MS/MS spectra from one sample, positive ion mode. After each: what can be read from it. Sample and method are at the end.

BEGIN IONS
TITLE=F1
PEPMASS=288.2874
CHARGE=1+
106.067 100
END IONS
Ion formula probably C17H38NO2+. A better scan would help confirm this. Some main peaks are unassigned, so the spectrum may be mixed. Elutes at 11.0 min.

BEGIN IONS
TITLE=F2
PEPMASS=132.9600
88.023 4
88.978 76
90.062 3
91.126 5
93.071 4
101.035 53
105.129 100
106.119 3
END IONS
Reads as inorganic or metal-containing ion. A better scan would help confirm this. Elutes at 11.0 min.

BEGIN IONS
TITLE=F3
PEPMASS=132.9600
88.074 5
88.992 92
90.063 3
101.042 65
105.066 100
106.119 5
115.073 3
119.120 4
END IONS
Reads as inorganic or metal-containing ion. A better scan would help confirm this. Elutes at 11.0 min.

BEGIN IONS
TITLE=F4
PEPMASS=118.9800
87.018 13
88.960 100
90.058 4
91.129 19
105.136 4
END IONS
Reads as inorganic or metal-containing ion. A better scan would help confirm this. Elutes at 11.0 min.

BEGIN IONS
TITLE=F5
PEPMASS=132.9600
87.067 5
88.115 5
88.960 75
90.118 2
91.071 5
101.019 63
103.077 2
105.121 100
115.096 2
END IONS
Reads as inorganic or metal-containing ion. A better scan would help confirm this. Elutes at 11.1 min.

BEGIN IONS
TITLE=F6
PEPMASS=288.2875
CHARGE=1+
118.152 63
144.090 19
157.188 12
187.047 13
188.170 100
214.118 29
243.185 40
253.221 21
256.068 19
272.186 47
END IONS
Ion formula probably C17H38NO2+. A better scan would help confirm this. Some main peaks are unassigned, so the spectrum may be mixed. Elutes at 11.1 min.

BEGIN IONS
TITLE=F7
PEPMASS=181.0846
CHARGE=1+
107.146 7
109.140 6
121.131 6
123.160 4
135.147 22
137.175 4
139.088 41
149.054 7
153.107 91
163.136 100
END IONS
Ion formula probably C10H13O3+. A better scan would help confirm this. Some main peaks are unassigned, so the spectrum may be mixed. Elutes at 11.1 min.

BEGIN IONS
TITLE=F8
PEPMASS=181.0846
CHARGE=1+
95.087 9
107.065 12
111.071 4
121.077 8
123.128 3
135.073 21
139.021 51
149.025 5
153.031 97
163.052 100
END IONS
Ion formula probably C10H13O3+. A better scan would help confirm this. Some main peaks are unassigned, so the spectrum may be mixed. Elutes at 11.1 min.

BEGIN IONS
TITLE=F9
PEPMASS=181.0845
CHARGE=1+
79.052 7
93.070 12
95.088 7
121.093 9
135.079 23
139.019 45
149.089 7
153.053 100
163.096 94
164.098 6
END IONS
Ion formula probably C10H13O3+. A better scan would help confirm this. Some main peaks are unassigned, so the spectrum may be mixed. Elutes at 11.1 min.

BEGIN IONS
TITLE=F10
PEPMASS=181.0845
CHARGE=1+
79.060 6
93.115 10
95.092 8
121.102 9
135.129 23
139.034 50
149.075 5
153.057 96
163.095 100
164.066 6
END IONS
Ion formula probably C10H13O3+. A better scan would help confirm this. Some main peaks are unassigned, so the spectrum may be mixed. Elutes at 11.1 min.

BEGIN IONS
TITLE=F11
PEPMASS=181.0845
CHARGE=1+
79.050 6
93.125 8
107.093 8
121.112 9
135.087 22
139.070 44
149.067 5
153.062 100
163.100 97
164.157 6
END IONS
Ion formula probably C10H13O3+. A better scan would help confirm this. Some main peaks are unassigned, so the spectrum may be mixed. Elutes at 11.1 min.

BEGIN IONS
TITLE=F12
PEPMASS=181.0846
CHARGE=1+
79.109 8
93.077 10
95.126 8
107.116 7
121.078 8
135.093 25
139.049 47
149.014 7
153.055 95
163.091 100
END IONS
Ion formula probably C10H13O3+. A better scan would help confirm this. Some main peaks are unassigned, so the spectrum may be mixed. Elutes at 11.2 min.

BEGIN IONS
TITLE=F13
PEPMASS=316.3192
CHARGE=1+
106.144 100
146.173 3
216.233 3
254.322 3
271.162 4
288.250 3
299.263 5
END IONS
Ion formula probably C19H42NO2+. A better scan would help confirm this. Some main peaks are unassigned, so the spectrum may be mixed. Elutes at 11.2 min.

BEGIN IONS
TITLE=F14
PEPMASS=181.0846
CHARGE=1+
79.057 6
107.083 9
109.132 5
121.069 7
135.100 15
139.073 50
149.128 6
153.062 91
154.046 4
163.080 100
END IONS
Ion formula probably C10H13O3+. A better scan would help confirm this. Some main peaks are unassigned, so the spectrum may be mixed. Elutes at 11.2 min.

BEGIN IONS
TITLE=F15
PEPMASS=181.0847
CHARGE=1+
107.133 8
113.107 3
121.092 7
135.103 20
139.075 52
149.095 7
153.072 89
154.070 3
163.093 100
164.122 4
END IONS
Ion formula probably C10H13O3+. A better scan would help confirm this. Some main peaks are unassigned, so the spectrum may be mixed. Elutes at 11.2 min.

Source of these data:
Species: Homo sapiens
MS platform: LTQ Orbitrap Velos (Thermo Scientific)
Material: maternal plasma
Data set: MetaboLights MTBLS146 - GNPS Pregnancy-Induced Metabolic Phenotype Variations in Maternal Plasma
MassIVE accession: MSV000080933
